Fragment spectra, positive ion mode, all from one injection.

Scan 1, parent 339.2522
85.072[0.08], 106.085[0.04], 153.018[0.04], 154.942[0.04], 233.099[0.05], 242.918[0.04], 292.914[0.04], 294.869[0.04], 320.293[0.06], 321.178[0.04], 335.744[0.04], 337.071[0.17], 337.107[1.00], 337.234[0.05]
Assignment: Best ion formula, uncertain: C20H35O4+. A better scan would help confirm this. Much of the strong signal is not assigned to this ion. Retention time: 6.5 min.

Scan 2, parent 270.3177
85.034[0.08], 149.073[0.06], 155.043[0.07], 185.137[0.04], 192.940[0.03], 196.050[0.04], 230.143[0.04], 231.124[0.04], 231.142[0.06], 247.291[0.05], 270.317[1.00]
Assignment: Best ion formula, uncertain: C18H40N+. A better scan would help confirm this. Retention time: 6.5 min.

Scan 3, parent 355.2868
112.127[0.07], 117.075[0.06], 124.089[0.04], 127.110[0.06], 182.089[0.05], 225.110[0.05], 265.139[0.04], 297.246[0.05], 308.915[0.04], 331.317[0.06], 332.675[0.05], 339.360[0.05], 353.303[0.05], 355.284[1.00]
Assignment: Best ion formula, uncertain: C21H39O4+. A better scan would help confirm this. Retention time: 6.6 min.

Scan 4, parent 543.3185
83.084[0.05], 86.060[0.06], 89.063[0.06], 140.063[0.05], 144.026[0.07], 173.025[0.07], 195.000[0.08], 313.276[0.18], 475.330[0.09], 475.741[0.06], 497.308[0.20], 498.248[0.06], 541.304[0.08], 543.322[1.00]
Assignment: Small ions: 86.060 C4H8NO+. Retention time: 6.6 min.

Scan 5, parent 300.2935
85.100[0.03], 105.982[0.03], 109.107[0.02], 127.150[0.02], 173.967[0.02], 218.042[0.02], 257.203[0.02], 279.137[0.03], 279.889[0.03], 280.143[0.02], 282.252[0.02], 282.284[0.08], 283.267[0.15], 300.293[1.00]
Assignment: Neutral losses: NH3 to 283.267, H2O to 282.284. Retention time: 6.6 min.

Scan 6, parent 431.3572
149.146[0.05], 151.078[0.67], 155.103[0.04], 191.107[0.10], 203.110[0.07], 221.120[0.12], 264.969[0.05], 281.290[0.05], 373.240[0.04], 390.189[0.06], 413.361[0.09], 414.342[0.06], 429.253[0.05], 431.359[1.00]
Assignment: Formula candidates: C25H51O3S+ (41% of fragment height). Retention time: 6.6 min.

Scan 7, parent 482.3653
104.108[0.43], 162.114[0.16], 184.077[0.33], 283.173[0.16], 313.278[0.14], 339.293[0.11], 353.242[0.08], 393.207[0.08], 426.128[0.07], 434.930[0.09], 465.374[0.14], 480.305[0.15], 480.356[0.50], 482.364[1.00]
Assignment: Best ion formula, uncertain: C24H53NO6P+. A better scan would help confirm this. Retention time: 6.7 min.

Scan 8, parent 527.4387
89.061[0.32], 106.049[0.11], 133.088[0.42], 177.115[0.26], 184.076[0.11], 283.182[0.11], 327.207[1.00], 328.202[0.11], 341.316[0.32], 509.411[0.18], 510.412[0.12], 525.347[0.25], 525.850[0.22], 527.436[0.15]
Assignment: Neutral losses: NH3 to 510.412. Small ions: 106.049 C3H8NO3+, 89.061 C4H9O2+. Commonly read as 89.061 (polyethylene glycol unit), though other structures fit. Retention time: 6.7 min.

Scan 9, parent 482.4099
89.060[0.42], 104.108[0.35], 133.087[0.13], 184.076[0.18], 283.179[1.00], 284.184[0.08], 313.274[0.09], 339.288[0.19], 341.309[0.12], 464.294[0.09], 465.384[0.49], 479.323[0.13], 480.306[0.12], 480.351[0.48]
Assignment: Neutral losses: NH3 to 465.384. Small ions: 89.060 C4H9O2+. Commonly read as 89.060 (polyethylene glycol unit), though other structures fit. Retention time: 6.7 min.

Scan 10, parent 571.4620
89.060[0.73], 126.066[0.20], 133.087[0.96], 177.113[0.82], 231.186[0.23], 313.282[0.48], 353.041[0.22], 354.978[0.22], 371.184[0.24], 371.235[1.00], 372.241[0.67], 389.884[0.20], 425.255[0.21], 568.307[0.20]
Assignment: Small ions: 89.060 C4H9O2+. Commonly read as 89.060 (polyethylene glycol unit), though other structures fit. Retention time: 6.7 min.

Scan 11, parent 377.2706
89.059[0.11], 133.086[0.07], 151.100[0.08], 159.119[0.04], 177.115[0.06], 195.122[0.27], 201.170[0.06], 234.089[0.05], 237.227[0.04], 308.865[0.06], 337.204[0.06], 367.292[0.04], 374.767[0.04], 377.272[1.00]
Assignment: Best ion formula, uncertain: C23H37O4+. A better scan would help confirm this. Retention time: 6.7 min.

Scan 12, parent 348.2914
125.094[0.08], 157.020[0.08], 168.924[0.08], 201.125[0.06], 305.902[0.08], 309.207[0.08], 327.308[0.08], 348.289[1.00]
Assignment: Best ion formula, uncertain: C22H38NO2+. A better scan would help confirm this. Retention time: 6.8 min.

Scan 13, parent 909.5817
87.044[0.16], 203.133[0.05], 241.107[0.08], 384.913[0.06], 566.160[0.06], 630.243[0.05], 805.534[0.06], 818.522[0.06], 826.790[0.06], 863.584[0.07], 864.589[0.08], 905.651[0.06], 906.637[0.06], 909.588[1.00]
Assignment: Neutral losses: C3H9NO2 to 818.522. Small ions: 87.044 C4H7O2+. Retention time: 7.0 min.

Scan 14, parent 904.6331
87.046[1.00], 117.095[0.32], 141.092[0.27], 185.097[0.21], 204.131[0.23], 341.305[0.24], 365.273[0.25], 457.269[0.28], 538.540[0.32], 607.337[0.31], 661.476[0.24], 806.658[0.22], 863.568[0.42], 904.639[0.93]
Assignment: Neutral losses: H3PO4 to 806.658. Small ions: 141.092 C8H13O2+. Retention time: 7.0 min.

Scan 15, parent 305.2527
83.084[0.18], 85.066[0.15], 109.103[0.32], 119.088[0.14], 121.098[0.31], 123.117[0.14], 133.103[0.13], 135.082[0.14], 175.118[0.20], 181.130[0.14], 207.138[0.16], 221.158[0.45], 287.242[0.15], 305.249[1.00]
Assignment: Neutral losses: H2O to 287.242. Retention time: 7.1 min.

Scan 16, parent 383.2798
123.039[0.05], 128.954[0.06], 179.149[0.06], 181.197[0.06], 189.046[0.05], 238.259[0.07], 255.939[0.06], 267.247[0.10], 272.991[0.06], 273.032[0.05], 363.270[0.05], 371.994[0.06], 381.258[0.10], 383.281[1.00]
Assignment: Best ion formula, uncertain: C22H39O5+. A better scan would help confirm this. Retention time: 7.2 min.

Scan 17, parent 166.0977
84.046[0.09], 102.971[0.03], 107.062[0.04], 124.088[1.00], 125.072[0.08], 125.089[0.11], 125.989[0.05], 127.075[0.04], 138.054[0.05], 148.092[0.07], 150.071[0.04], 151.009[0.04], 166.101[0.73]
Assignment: Formula candidates: C8H12N3O+ (41% of fragment height). Retention time: 7.3 min.

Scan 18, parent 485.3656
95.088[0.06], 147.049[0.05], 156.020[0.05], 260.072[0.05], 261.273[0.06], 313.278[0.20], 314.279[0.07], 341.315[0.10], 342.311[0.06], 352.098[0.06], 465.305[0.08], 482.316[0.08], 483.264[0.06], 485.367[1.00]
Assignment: Best ion formula, uncertain: C31H49O4+. A better scan would help confirm this. Retention time: 7.3 min.

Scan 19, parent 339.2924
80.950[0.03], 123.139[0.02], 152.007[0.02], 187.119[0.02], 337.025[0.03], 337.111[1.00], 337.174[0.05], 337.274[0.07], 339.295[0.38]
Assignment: Best ion formula, uncertain: C21H39O3+. A better scan would help confirm this. Much of the strong signal is not assigned to this ion. Retention time: 7.4 min.

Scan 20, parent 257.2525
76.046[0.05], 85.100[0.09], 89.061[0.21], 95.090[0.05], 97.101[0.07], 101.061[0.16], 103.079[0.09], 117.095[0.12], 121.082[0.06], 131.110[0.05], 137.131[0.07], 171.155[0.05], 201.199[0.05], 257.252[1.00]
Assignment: Not annotated. Retention time: 7.5 min.

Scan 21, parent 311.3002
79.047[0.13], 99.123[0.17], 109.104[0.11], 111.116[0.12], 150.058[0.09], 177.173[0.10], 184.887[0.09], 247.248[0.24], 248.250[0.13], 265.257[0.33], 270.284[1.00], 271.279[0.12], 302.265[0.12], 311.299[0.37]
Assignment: Neutral losses: C2H6O to 265.257. Small ions: 111.116 C8H15+. Retention time: 7.5 min.

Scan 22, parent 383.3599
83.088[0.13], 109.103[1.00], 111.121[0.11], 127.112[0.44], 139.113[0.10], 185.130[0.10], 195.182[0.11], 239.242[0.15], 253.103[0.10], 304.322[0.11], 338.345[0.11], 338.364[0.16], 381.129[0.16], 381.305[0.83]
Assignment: Small ions: 139.113 C9H15O+. Retention time: 7.7 min.

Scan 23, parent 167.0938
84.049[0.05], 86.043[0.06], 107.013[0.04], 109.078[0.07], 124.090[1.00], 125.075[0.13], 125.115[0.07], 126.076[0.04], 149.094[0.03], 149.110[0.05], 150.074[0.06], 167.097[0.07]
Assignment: Best ion formula, uncertain: C7H11N4O+. A better scan would help confirm this. Much of the strong signal is not assigned to this ion. Retention time: 7.9 min.

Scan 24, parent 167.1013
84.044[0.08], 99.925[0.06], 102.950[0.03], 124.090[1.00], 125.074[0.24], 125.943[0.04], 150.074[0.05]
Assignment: Best ion formula, uncertain: C8H12N3O+. What was isolated is the M+1 isotope of that ion. Retention time: 8.0 min.

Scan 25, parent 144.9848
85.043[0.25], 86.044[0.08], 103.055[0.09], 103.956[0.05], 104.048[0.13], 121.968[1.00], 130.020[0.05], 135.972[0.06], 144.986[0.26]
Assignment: Reads as inorganic or metal-containing ion. (p = 0.80). Retention time: 8.0 min.

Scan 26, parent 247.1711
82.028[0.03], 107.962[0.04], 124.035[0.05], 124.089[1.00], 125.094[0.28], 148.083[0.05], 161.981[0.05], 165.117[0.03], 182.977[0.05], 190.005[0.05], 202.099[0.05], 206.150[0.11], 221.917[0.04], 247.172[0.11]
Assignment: Best ion formula, uncertain: C16H23O2+. A better scan would help confirm this. (p = 0.84). Retention time: 8.2 min.

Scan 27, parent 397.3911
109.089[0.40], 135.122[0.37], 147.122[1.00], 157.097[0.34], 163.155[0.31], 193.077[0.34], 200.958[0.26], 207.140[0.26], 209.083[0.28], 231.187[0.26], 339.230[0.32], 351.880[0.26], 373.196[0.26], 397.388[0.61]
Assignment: Small ions: 163.155 C6H19N4O+. Retention time: 8.2 min.

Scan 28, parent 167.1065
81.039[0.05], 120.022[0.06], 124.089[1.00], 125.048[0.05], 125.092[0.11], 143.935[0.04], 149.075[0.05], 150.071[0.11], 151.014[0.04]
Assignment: Formula candidates: C10H15O2+ (34% of fragment height). Retention time: 8.2 min.

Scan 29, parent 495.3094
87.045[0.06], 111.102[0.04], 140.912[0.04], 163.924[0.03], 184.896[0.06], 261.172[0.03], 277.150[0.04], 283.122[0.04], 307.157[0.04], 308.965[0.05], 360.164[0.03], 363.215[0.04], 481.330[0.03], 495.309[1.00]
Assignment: Best ion formula, uncertain: C29H44NaO5+. Another ion of the same compound would help confirm this. Retention time: 8.2 min.

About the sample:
Source: Homo sapiens
Acquired on: impact
Preparation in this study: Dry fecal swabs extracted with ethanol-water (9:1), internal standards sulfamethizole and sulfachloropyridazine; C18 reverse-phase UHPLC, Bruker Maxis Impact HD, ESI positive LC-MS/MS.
Extract: ethanol-water (9:1)
Time: day 24
Method: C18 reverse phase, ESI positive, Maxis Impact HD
Clinical group: healthy
Material: feces
Dataset: Malawi Legume Study
